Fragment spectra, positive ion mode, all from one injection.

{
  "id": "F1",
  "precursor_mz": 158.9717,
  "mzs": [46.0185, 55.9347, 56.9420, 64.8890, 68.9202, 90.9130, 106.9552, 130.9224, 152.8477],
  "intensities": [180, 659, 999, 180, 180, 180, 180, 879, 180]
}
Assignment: Reads as inorganic or metal-containing ion. (p = 0.65). Eluted at 1577 s. CE 20.

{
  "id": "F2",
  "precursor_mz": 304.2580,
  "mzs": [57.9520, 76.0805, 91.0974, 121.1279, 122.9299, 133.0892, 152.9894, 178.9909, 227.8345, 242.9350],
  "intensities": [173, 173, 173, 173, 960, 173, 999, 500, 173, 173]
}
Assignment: Ion formula probably C18H35NNaO+. Another ion of the same compound would help confirm this. Some main peaks are unassigned, so the spectrum may be mixed. Eluted at 1578 s. CE 20.

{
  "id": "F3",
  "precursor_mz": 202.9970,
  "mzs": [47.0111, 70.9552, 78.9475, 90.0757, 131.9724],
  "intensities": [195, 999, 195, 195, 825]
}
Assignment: Reads as inorganic or metal-containing ion. (p = 0.65). Eluted at 1578 s. CE 20.

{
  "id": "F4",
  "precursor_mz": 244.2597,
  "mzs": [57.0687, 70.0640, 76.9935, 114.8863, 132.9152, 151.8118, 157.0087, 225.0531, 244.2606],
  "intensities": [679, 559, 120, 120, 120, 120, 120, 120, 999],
  "assignment": ["C4H9+", "C4H8N+", "", "", "", "", "", "", "precursor"]
}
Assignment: Ion formula probably C15H34NO+. This scan alone may not settle the call. (p = 0.71) The spectrum may be mixed. Eluted at 1578 s. CE 20.
Ranked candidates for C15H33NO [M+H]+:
laurixamine, CCCCCCCCCCCCOCCCN, p=0.31
not listed, p=0.69

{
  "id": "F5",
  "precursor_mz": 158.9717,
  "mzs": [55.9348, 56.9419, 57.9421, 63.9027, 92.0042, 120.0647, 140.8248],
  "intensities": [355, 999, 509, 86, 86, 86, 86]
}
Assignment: Likely iron adduct ion: FeC4H7O3+. This scan alone may not settle the call. (p = 0.90). Eluted at 1579 s. CE 20.

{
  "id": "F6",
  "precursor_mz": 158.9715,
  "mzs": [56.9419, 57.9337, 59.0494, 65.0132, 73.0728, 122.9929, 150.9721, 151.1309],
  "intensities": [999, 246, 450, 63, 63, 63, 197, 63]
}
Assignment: Reads as inorganic or metal-containing ion. This scan alone may not settle the call. (p = 0.78). Eluted at 1579 s. CE 20.

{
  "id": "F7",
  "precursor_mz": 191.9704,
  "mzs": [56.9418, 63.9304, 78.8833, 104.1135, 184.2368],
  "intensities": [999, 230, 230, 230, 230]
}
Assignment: Reads as inorganic or metal-containing ion. (p = 0.65). Eluted at 1579 s. CE 20.

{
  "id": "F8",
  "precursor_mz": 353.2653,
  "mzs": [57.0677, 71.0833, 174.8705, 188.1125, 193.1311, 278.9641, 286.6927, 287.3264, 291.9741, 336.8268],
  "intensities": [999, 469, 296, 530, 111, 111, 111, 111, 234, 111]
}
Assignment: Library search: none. No confident formula. Fragments with one fitting formula: 71.0833 C5H11+, 57.0677 C4H9+. Eluted at 1579 s. CE 20.

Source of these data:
Organism or sample type: Homo sapiens
MS platform: Bruker TIMS tof MS
Preparation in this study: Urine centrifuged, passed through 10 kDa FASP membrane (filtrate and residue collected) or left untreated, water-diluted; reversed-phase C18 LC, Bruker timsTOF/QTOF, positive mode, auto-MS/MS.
Extract: FASP filtrate
Material: urine
This injection: chromatography: Reversed phase; Bruker Intensity Solo 1.8 C18-2 (2.1 × 100 mm 1.8 μm 90 Å); sample source: Urine; factor: Metabolite peak Area
Study: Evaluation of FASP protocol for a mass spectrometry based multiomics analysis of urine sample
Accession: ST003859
